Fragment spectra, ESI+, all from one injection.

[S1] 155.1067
72.9375 26
95.0492 41 C6H7O+
95.0857 27 C7H11+
97.0649 52 C6H9O+
99.0442 36 C5H7O2+
111.0442 24 C6H7O2+
113.9638 50
131.9743 33
140.0469 100
155.1067 65 C9H15O2+ precursor
Call: Likely formula C9H14O2 ([M+H]+, ion C9H15O2+). Estimated probability 0.83. Retention time: 46 s.

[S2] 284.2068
89.0598 75 C4H9O2+
133.0860 65 C6H13O3+
151.0969 5 C6H15O4+
164.9207 6
170.0444 5
177.1124 10
187.0286 3
195.1220 4
239.1490 100 C10H23O6+
266.1396 3
Call: Tentatively 3,6,9,12,15-Pentaoxaheptadecan-1-ol, CCOCCOCCOCCOCCOCCO (C12H26O6, [M+NH4]+). Likely class: Organooxygen compounds. Estimated probability 0.54. Retention time: 39 s.
Structure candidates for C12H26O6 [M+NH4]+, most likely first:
  3,6,9,12,15-Pentaoxaheptadecan-1-ol, CCOCCOCCOCCOCCOCCO: 54%
  something else: 46%

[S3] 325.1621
102.1077 3
118.9858 3
129.9005 3
181.0496 3
202.9095 3
267.1202 3 C12H20NaO5+
307.1514 12 C15H24NaO5+
325.1619 100 C15H26NaO6+ precursor
Call: Likely formula C15H26O6 ([M+Na]+, ion C15H26NaO6+). A better scan would help confirm this. Estimated probability 0.87. Retention time: 90 s.

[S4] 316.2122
58.0657 26 C3H8N+
85.0651 8 C5H9O+
87.0442 100 C4H7O2+
123.1167 16 C9H15+
131.0703 7 C6H11O3+
159.0652 17 C7H11O4+
175.0965 27 C8H15O4+
176.0922 20 C7H14NO4+
216.1232 74 C10H18NO4+
316.2124 86 C16H30NO5+ precursor
Call: Likely formula C16H29NO5 ([M+H]+, ion C16H30NO5+). Estimated probability 0.89. Retention time: 75 s.
Structure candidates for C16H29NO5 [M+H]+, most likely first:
  COC(=O)CCC(=O)OCCN1C(C)(C)CC(O)CC1(C)C: 49%
  C=C(CC(=O)OC)OOCCN1C(C)(C)CC(O)CC1(C)C: 6%
  COC(=O)CCC(=O)OCCN1C(C)(C)CCC(O)C1(C)C: 3%
  something else: 42%

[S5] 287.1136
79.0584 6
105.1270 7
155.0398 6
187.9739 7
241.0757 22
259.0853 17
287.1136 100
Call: Tentative composition C14H15N4O3+. Retention time: 64 s.

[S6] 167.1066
79.0545 41 C6H7+
107.0493 40 C7H7O+
107.0857 70 C8H11+
109.0649 95 C7H9O+
121.0650 63 C8H9O+
125.0598 55 C7H9O2+
125.0962 59 C8H13O+
149.0599 100
149.0963 55 C10H13O+
167.1067 100 C10H15O2+ precursor
Call: Likely formula C10H14O2 ([M+H]+, ion C10H15O2+). Estimated probability 0.84. Retention time: 49 s.

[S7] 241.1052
99.0442 4 C5H7O2+
129.1445 4
167.0716 4
177.0909 5
195.1009 6
223.0946 17 C10H16NaO4+
241.1048 100 C10H18NaO5+ precursor
Call: Tentative composition C10H18NaO5+. A better scan would help confirm this. Estimated probability 0.68. Retention time: 84 s.

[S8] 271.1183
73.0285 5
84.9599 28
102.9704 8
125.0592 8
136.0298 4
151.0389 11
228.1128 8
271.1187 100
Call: Neutral losses: HNCO to 228.1128. By mass alone: 73.0285 C3H5O2+. Retention time: 84 s.

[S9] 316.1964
58.0657 22
84.0808 10
87.0442 100 C4H7O2+
89.0600 8 C4H9O2+
123.1171 17 C9H15+
159.0653 9 C7H11O4+
175.0969 23
176.0919 25
216.1235 69 C10H18NO4+
311.7404 7
Call: Tentative composition C12H30NO8+. This ion alone may not settle the call. Estimated probability 0.54. Retention time: 82 s.

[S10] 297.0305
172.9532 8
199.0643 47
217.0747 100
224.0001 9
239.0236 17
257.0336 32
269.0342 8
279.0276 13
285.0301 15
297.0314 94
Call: Neutral losses: SO3 to 217.0747. Retention time: 42 s.

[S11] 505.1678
70.9317 5
137.0595 14 C8H9O2+
154.1903 6
203.0524 100 C6H12NaO6+
255.1055 7
282.2028 6
303.2814 7
325.1051 18 C17H18NaO5+
505.1702 32 C23H30NaO11+ precursor
Call: [M+Na]+ of C23H30O11; a weak lead is Hovetrichoside A, COc1cc(C(CO)C(OC2OC(CO)C(O)C(O)C2O)c2ccc(O)c(OC)c2)ccc1O or something close to it. Likely class: Stilbenes. Estimated probability 0.59. Retention time: 85 s.
Structure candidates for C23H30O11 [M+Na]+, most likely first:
  Hovetrichoside A, COc1cc(C(CO)C(OC2OC(CO)C(O)C(O)C2O)c2ccc(O)c(OC)c2)ccc1O: 59%
  something else: 41%

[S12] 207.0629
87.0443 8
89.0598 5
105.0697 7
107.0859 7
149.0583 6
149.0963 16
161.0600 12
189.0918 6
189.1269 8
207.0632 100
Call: The ion is C9H12NaO4+. This ion alone may not settle the call. Retention time: 49 s.

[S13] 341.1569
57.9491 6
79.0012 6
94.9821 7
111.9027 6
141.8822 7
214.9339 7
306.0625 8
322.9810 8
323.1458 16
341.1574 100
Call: Tentative composition C15H26NaO7+. A better scan would help confirm this. Retention time: 81 s.

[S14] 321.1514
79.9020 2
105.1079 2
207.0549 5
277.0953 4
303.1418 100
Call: Neutral losses: H2O to 303.1418. Tentative formulas, best first: C18H25O3S+ (score 0.09, explains 58%). Retention time: 77 s.

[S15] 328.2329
89.0598 96 C4H9O2+
133.0860 68 C6H13O3+
177.1126 23 C8H17O4+
195.1223 4 C8H19O5+
239.1490 4 C10H23O6+
283.1753 100 C12H27O7+
Call: Tentatively CCOCCOCCOCCOCCOCCOCCO (C14H30O7, [M+NH4]+). Likely class: Organooxygen compounds. Estimated probability 0.63. Retention time: 86 s.
Structure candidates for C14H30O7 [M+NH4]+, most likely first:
  CCOCCOCCOCCOCCOCCOCCO: 63%
  something else: 37%

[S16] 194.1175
58.0657 16 C3H8N+
107.0489 2 C7H7O+
135.0441 56 C8H7O2+
174.0258 2
177.1962 1
183.0309 3
194.1175 100 C11H16NO2+ precursor
Call: Likely formula C11H16NO2 ([M]+, ion C11H16NO2+). Estimated probability 0.88. Retention time: 86 s.
Structure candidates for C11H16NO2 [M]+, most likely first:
  (4-carboxyphenyl)methyl-trimethylazanium, C[N+](C)(C)Cc1ccc(C(=O)O)cc1: 51%
  (3-carboxyphenyl)methyl-trimethylazanium, C[N+](C)(C)Cc1cccc(C(=O)O)c1: 6%
  something else: 43%

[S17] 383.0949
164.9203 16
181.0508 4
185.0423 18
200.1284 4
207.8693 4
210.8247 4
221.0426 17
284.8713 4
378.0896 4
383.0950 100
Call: The ion is C15H20NaO10+. Retention time: 40 s.

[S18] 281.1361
87.0442 2
89.0598 100 C4H9O2+
107.0704 3
133.0860 41 C6H13O3+
177.1122 8 C8H17O4+
265.1410 2
Call: Tentative composition C13H22NaO5+. This ion alone may not settle the call. Estimated probability 0.73. Retention time: 75 s.

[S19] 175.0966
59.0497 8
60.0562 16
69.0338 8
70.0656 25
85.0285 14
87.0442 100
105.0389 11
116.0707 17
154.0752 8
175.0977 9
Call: By mass alone: 116.0707 C5H10NO2+, 87.0442 C4H7O2+, 85.0285 C4H5O2+, 70.0656 C4H8N+, 69.0338 C4H5O+, 59.0497 C3H7O+. Commonly read as 70.0656 (proline immonium), though other structures fit. Retention time: 37 s.

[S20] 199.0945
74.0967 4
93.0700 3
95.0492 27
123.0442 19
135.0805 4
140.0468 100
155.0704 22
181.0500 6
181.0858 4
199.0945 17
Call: Tentative composition C8H16NaO4+. This ion alone may not settle the call. Some main peaks are unassigned, so the spectrum may be mixed. Retention time: 54 s.

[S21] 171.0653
56.9653 4
65.0390 4 C5H5+
72.0448 4
83.0494 7 C5H7O+
89.0712 5
111.0441 55 C6H7O2+
111.0806 3
139.0390 100 C7H7O3+
157.0134 31
171.0654 18 C8H11O4+ precursor
Call: Likely formula C8H10O4 ([M+H]+, ion C8H11O4+). Estimated probability 0.90. Retention time: 41 s.

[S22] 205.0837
91.9245 3
135.0810 4
144.0810 9
145.0648 6 C10H9O+
146.0599 30
147.0419 100 C7H8NaO2+
188.0708 37
205.0835 96 C10H14NaO3+ precursor
Call: Tentative composition C10H14NaO3+. A better scan would help confirm this. Estimated probability 0.71. Retention time: 56 s.
Structure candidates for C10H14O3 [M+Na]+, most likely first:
  2,2,6-trimethyl-7,7a-dihydro-3aH-1,3-benzodioxol-4-one, CC1=CC(=O)C2OC(C)(C)OC2C1: 6%
  2,2-dimethyl-4,4a,8,8a-tetrahydro-1,3-benzodioxin-5-one, CC1(C)OCC2C(=O)C=CCC2O1: 4%
  5-[(4S)-2,2-dimethyl-1,3-dioxolan-4-yl]penta-2,4-dienal, CC1(C)OCC(C=CC=CC=O)O1: 4%
  2,2,3a-trimethyl-4,7a-dihydro-1,3-benzodioxol-5-one, CC1(C)OC2C=CC(=O)CC2(C)O1: 3%
  something else: 83%

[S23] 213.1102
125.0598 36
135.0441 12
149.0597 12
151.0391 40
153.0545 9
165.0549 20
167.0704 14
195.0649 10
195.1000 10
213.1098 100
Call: Tentative composition C9H18NaO4+. The call may need more than this one scan. Retention time: 56 s.

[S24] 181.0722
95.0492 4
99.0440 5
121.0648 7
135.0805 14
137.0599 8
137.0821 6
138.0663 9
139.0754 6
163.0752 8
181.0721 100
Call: Likely formula C7H8N4O2 ([M+H]+, ion C7H9N4O2+). Retention time: 33 s.

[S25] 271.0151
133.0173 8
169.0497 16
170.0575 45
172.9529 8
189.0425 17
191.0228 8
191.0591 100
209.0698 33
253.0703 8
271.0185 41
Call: Neutral losses: SO3 to 191.0591. Retention time: 33 s.

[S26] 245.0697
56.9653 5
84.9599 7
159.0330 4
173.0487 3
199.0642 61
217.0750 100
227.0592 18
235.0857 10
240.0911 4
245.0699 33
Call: Reads as metal adduct ion. Estimated probability 0.85. Retention time: 44 s.

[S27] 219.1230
56.9653 5
59.0497 8 C3H7O+
87.0442 100 C4H7O2+
135.0050 4
172.9430 15
173.0596 4
190.9536 20
195.9592 4
200.2012 5
Call: Tentative composition C10H19O5+. Estimated probability 0.51. Retention time: 53 s.

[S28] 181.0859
93.0698 27 C7H9+
95.0493 36 C6H7O+
99.0441 30 C5H7O2+
121.0649 44 C8H9O+
135.0805 100 C9H11O+
137.0598 53 C8H9O2+
137.0825 42
138.0663 57
139.0754 35 C8H11O2+
163.0753 56 C10H11O2+
Call: Likely formula C10H12O3 ([M+H]+, ion C10H13O3+). Estimated probability 0.76. Retention time: 32 s.
Structure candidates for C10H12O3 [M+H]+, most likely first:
  Coniferyl alcohol, COc1cc(C=CCO)ccc1O: 6%
  something else: 94%

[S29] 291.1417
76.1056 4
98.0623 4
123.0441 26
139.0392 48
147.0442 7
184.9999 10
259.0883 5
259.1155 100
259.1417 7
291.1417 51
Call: Neutral losses: CH4O to 259.1155. By mass alone: 123.0441 C7H7O2+. Tentative formulas, best first: C11H24NaO7+ (score 0.16, explains 56%). Retention time: 52 s.

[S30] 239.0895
53.0797 7
89.0598 100 C4H9O2+
95.0495 7 C6H7O+
97.0780 7
133.0858 29 C6H13O3+
151.0752 12 C9H11O2+
177.9858 6
179.0689 7 C8H12NaO3+
221.0797 14
239.0882 84 C10H16NaO5+ precursor
Call: Likely formula C10H16O5 ([M+Na]+, ion C10H16NaO5+). A better scan would help confirm this. Estimated probability 0.84. Retention time: 63 s.

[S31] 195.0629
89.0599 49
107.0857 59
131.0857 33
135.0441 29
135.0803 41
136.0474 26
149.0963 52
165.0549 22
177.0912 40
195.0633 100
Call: Tentative composition C8H12NaO4+. Retention time: 56 s.

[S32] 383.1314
185.0423 11 C6H10NaO5+
214.0816 3
220.0707 12 C10H13NaO4+•
221.0432 4 C9H10NaO5+
221.0789 13 C10H14NaO4+
383.1329 100 C16H24NaO9+ precursor
Call: Likely formula C16H24O9 ([M+Na]+, ion C16H24NaO9+). Estimated probability 0.77. Retention time: 59 s.

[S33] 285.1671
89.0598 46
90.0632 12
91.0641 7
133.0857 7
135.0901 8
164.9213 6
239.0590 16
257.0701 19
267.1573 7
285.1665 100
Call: Tentative composition C13H26NaO5+. Retention time: 73 s.

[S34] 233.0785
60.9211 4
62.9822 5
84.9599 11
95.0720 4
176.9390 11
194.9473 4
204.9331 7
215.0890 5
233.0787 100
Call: Reads as inorganic or metal-containing ion. A better scan would help confirm this. Estimated probability 0.78. Retention time: 71 s.

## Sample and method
Source: Homo sapiens
MS platform: Q Exactive
Extract: ethanol-water (1:1)
Method: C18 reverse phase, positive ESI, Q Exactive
Time: day 5
Treatment: bacteriophage therapy with antibiotics
Material: skin swab
Clinical group: Staphylococcus aureus device infection
Study: Bacteriophage
MassIVE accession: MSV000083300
